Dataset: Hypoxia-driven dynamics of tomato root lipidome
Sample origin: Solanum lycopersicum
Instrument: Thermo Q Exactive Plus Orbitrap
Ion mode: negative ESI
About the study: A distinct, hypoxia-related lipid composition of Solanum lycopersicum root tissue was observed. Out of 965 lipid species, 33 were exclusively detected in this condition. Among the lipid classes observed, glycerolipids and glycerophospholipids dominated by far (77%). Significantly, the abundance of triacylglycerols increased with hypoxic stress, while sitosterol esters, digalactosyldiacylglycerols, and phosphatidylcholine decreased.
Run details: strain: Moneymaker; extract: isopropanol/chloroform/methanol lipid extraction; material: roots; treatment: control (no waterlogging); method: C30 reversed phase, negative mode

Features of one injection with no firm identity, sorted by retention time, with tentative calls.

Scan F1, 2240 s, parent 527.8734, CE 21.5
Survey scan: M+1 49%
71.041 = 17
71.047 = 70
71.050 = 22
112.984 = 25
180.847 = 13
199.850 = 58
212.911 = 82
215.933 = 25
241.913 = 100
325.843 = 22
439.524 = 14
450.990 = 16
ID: Reads as inorganic or metal-containing ion.

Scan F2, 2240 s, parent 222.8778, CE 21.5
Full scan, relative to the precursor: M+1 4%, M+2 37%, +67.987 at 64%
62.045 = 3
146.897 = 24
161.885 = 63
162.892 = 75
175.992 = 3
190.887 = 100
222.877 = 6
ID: Reads as inorganic or metal-containing ion.

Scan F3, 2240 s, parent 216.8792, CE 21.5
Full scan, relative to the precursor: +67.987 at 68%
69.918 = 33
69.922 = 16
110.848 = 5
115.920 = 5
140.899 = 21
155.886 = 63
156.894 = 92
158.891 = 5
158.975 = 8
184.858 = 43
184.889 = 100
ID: Reads as inorganic or metal-containing ion.
